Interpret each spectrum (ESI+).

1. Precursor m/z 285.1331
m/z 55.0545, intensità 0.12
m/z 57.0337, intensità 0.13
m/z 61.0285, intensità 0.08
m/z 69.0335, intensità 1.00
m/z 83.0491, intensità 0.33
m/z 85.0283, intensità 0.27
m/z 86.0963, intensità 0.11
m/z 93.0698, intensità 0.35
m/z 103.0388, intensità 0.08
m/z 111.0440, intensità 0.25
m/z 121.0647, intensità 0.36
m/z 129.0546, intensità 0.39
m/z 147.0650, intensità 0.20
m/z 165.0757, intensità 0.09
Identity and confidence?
By mass alone: 165.0757 C6H13O5+, 129.0546 C6H9O3+, 121.0647 C8H9O+, 111.0440 C6H7O2+, 103.0388 C4H7O3+, 93.0698 C7H9+, 86.0963 C5H12N+, 85.0283 C4H5O2+, 83.0491 C5H7O+, 69.0335 C4H5O+, 61.0285 C2H5O2+, 57.0337 C3H5O+, 55.0545 C4H7+. RT = 252 s

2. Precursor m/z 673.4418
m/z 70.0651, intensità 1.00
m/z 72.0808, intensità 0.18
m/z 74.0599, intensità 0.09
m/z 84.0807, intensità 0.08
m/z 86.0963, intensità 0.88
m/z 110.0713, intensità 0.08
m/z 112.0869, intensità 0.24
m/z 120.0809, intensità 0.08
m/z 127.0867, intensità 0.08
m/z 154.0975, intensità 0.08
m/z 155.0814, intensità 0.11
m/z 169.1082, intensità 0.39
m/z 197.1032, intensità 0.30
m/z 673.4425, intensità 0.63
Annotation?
By mass alone: 169.1082 C7H13N4O+, 155.0814 C7H11N2O2+, 154.0975 C7H12N3O+, 127.0867 C6H11N2O+, 120.0809 C8H10N+, 112.0869 C5H10N3+, 110.0713 C5H8N3+, 86.0963 C5H12N+, 84.0807 C5H10N+, 74.0599 C3H8NO+, 72.0808 C4H10N+, 70.0651 C4H8N+. Possible markers: 86.0963 (leucine or isoleucine immonium), 70.0651 (proline immonium). RT = 260 s

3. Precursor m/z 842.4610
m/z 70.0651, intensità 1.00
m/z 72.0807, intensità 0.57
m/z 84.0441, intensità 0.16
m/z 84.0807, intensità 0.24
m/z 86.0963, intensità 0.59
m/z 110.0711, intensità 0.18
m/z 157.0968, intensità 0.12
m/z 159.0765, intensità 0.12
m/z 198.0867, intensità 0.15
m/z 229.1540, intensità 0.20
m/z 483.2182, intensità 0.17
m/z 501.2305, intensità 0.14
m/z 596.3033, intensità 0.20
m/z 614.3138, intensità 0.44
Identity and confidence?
Tentative composition C37H64N9O13+. Estimated probability 0.56. RT = 262 s.
Annotated peaks: 70.0651 = C4H8N+; 72.0807 = C4H10N+; 84.0441 = C4H6NO+; 84.0807 = C5H10N+; 86.0963 = C5H12N+; 110.0711 = C5H8N3+; 157.0968 = C7H13N2O2+; 159.0765 = C6H11N2O3+; 198.0867 = C8H12N3O3+; 229.1540 = C11H21N2O3+

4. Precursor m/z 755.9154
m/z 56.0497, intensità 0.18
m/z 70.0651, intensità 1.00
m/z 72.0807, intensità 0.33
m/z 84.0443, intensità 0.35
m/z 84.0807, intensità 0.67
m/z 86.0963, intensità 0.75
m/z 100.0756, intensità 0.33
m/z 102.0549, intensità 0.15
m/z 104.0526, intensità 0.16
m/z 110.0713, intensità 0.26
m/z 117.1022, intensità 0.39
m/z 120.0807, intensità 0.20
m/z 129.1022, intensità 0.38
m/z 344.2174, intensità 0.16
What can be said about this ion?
By mass alone: 129.1022 C6H13N2O+, 120.0807 C8H10N+, 117.1022 C5H13N2O+, 110.0713 C5H8N3+, 102.0549 C4H8NO2+, 100.0756 C5H10NO+, 86.0963 C5H12N+, 84.0807 C5H10N+, 84.0443 C4H6NO+, 72.0807 C4H10N+, 70.0651 C4H8N+, 56.0497 C3H6N+. Possible markers: 120.0807 (phenylalanine immonium), 110.0713 (histidine immonium), 86.0963 (leucine or isoleucine immonium). RT = 267 s

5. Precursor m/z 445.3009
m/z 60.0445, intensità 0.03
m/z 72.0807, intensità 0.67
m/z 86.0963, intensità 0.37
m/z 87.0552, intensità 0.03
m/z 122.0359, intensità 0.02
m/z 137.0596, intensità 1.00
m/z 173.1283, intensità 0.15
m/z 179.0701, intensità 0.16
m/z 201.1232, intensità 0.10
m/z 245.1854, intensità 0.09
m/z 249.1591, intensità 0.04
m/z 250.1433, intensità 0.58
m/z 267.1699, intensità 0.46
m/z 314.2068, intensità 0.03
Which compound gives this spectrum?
Ion C21H41N4O6+, likely [M+H]+ of C21H40N4O6; structure open. A better scan would help confirm this. Estimated probability 0.90. RT = 276 s.
Annotated peaks: 72.0807 = C4H10N+; 86.0963 = C5H12N+; 137.0596 = C8H9O2+; 173.1283 = C8H17N2O2+; 179.0701 = C10H11O3+; 201.1232 = C9H17N2O3+; 245.1854 = C12H25N2O3+; 267.1699 = C14H23N2O3+

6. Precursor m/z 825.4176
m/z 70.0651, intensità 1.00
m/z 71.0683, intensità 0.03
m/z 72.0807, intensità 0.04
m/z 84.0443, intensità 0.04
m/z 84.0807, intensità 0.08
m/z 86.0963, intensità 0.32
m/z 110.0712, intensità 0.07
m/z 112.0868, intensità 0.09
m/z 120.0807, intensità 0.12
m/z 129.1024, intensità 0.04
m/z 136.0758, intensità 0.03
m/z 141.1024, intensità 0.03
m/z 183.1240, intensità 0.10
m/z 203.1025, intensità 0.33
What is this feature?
By mass alone: 120.0807 C8H10N+, 112.0868 C5H10N3+, 110.0712 C5H8N3+, 86.0963 C5H12N+, 84.0807 C5H10N+, 70.0651 C4H8N+. Possible markers: 86.0963 (leucine or isoleucine immonium), 70.0651 (proline immonium). RT = 280 s

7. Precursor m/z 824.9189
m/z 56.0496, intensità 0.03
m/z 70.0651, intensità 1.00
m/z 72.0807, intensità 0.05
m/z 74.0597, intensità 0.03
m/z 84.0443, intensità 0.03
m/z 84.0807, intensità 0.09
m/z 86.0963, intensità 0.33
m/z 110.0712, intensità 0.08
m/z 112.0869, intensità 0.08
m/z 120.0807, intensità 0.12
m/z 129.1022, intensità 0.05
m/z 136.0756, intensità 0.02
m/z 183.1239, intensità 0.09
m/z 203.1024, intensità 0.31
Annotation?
By mass alone: 129.1022 C6H13N2O+, 120.0807 C8H10N+, 112.0869 C5H10N3+, 110.0712 C5H8N3+, 86.0963 C5H12N+, 84.0807 C5H10N+, 70.0651 C4H8N+. Possible markers: 86.0963 (leucine or isoleucine immonium), 70.0651 (proline immonium). RT = 280 s

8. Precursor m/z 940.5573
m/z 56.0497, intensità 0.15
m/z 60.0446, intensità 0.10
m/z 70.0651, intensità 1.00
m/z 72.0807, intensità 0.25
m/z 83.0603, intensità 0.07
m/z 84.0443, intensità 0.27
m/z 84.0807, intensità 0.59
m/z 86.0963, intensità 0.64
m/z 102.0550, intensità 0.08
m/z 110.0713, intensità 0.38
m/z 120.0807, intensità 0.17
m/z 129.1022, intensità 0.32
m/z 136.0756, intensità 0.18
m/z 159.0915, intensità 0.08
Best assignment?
By mass alone: 159.0915 C10H11N2+, 136.0756 C8H10NO+, 129.1022 C6H13N2O+, 120.0807 C8H10N+, 110.0713 C5H8N3+, 102.0550 C4H8NO2+, 86.0963 C5H12N+, 84.0807 C5H10N+, 84.0443 C4H6NO+, 83.0603 C4H7N2+, 72.0807 C4H10N+, 70.0651 C4H8N+, 60.0446 C2H6NO+, 56.0497 C3H6N+. Possible markers: 136.0756 (tyrosine immonium), 120.0807 (phenylalanine immonium), 110.0713 (histidine immonium). RT = 289 s

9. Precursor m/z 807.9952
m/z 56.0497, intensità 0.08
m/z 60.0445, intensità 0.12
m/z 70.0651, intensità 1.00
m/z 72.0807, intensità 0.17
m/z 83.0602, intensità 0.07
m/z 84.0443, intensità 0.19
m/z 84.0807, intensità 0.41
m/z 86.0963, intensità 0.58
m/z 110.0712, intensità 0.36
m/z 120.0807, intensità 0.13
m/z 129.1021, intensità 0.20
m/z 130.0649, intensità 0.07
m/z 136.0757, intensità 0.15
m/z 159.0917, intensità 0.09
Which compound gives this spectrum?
By mass alone: 159.0917 C10H11N2+, 136.0757 C8H10NO+, 130.0649 C9H8N+, 129.1021 C6H13N2O+, 120.0807 C8H10N+, 110.0712 C5H8N3+, 86.0963 C5H12N+, 84.0807 C5H10N+, 84.0443 C4H6NO+, 83.0602 C4H7N2+, 72.0807 C4H10N+, 70.0651 C4H8N+, 60.0445 C2H6NO+, 56.0497 C3H6N+. Possible markers: 136.0757 (tyrosine immonium), 110.0712 (histidine immonium), 86.0963 (leucine or isoleucine immonium). RT = 289 s

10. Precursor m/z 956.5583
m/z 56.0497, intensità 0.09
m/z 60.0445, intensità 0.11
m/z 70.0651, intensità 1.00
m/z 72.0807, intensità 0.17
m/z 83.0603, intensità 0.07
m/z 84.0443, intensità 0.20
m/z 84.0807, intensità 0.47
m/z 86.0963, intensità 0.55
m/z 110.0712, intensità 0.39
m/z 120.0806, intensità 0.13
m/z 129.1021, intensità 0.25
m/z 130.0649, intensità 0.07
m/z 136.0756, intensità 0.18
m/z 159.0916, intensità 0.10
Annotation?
By mass alone: 159.0916 C10H11N2+, 136.0756 C8H10NO+, 130.0649 C9H8N+, 129.1021 C6H13N2O+, 120.0806 C8H10N+, 110.0712 C5H8N3+, 86.0963 C5H12N+, 84.0807 C5H10N+, 84.0443 C4H6NO+, 83.0603 C4H7N2+, 72.0807 C4H10N+, 70.0651 C4H8N+, 60.0445 C2H6NO+, 56.0497 C3H6N+. Possible markers: 136.0756 (tyrosine immonium), 110.0712 (histidine immonium), 86.0963 (leucine or isoleucine immonium). RT = 289 s

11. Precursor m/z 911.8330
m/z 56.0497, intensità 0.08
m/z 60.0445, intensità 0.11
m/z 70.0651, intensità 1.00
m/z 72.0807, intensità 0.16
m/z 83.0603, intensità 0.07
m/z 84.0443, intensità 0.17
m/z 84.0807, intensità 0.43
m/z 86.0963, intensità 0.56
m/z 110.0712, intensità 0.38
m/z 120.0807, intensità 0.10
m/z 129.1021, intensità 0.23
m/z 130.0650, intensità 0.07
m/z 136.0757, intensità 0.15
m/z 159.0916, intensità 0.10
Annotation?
By mass alone: 159.0916 C10H11N2+, 136.0757 C8H10NO+, 130.0650 C9H8N+, 129.1021 C6H13N2O+, 120.0807 C8H10N+, 110.0712 C5H8N3+, 86.0963 C5H12N+, 84.0807 C5H10N+, 84.0443 C4H6NO+, 83.0603 C4H7N2+, 72.0807 C4H10N+, 70.0651 C4H8N+, 60.0445 C2H6NO+, 56.0497 C3H6N+. Possible markers: 136.0757 (tyrosine immonium), 110.0712 (histidine immonium), 86.0963 (leucine or isoleucine immonium). RT = 289 s

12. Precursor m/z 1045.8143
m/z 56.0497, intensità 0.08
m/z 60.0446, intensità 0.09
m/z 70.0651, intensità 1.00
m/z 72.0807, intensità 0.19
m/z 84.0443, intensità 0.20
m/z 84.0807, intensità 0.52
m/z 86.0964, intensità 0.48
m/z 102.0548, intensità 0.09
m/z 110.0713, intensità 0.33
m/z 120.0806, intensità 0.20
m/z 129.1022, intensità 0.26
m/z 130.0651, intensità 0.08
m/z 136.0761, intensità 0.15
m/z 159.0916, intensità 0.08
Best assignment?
By mass alone: 159.0916 C10H11N2+, 136.0761 C8H10NO+, 130.0651 C9H8N+, 129.1022 C6H13N2O+, 120.0806 C8H10N+, 110.0713 C5H8N3+, 102.0548 C4H8NO2+, 86.0964 C5H12N+, 84.0807 C5H10N+, 84.0443 C4H6NO+, 72.0807 C4H10N+, 70.0651 C4H8N+, 60.0446 C2H6NO+, 56.0497 C3H6N+. Possible markers: 136.0761 (tyrosine immonium), 120.0806 (phenylalanine immonium), 110.0713 (histidine immonium). RT = 290 s

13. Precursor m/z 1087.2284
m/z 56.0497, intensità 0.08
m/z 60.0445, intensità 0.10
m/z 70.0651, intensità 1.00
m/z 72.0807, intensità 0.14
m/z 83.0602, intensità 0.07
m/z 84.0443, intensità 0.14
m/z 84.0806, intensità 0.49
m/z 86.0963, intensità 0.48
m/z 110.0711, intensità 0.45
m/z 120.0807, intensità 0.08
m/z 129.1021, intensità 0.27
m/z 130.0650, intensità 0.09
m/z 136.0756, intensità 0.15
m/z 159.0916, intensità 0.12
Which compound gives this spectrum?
By mass alone: 159.0916 C10H11N2+, 136.0756 C8H10NO+, 130.0650 C9H8N+, 129.1021 C6H13N2O+, 120.0807 C8H10N+, 110.0711 C5H8N3+, 86.0963 C5H12N+, 84.0806 C5H10N+, 84.0443 C4H6NO+, 83.0602 C4H7N2+, 72.0807 C4H10N+, 70.0651 C4H8N+, 60.0445 C2H6NO+, 56.0497 C3H6N+. Possible markers: 136.0756 (tyrosine immonium), 110.0711 (histidine immonium), 86.0963 (leucine or isoleucine immonium). RT = 290 s

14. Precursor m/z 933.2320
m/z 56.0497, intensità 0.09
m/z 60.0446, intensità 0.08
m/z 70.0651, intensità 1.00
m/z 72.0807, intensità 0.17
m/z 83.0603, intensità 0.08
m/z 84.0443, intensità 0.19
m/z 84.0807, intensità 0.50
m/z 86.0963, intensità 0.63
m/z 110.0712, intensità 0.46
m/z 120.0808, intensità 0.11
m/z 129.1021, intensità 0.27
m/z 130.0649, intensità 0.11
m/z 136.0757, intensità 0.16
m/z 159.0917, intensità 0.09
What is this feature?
By mass alone: 159.0917 C10H11N2+, 136.0757 C8H10NO+, 130.0649 C9H8N+, 129.1021 C6H13N2O+, 120.0808 C8H10N+, 110.0712 C5H8N3+, 86.0963 C5H12N+, 84.0807 C5H10N+, 84.0443 C4H6NO+, 83.0603 C4H7N2+, 72.0807 C4H10N+, 70.0651 C4H8N+, 60.0446 C2H6NO+, 56.0497 C3H6N+. Possible markers: 136.0757 (tyrosine immonium), 110.0712 (histidine immonium), 86.0963 (leucine or isoleucine immonium). RT = 290 s

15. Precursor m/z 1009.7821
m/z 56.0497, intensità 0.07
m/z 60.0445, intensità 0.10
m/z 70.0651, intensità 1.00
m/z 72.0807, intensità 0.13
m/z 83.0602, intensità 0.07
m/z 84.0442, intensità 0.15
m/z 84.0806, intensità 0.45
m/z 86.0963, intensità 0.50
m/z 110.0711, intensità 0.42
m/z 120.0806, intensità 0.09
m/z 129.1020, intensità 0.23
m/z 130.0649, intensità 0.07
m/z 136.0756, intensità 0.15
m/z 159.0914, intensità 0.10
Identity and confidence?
By mass alone: 159.0914 C10H11N2+, 136.0756 C8H10NO+, 130.0649 C9H8N+, 129.1020 C6H13N2O+, 120.0806 C8H10N+, 110.0711 C5H8N3+, 86.0963 C5H12N+, 84.0806 C5H10N+, 84.0442 C4H6NO+, 83.0602 C4H7N2+, 72.0807 C4H10N+, 70.0651 C4H8N+, 60.0445 C2H6NO+, 56.0497 C3H6N+. Possible markers: 110.0711 (histidine immonium), 86.0963 (leucine or isoleucine immonium), 84.0806 (lysine or pipecolate immonium). RT = 291 s

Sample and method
Organism: Mus musculus
Mass spectrometer: Q Exactive
Study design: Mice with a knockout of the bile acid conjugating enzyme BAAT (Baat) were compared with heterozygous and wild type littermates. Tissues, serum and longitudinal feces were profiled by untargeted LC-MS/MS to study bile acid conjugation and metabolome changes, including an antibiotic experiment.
Sample metadata: material: cecum; extract: 70% methanol
Dataset: BAAT knockout mouse metabolome
Repository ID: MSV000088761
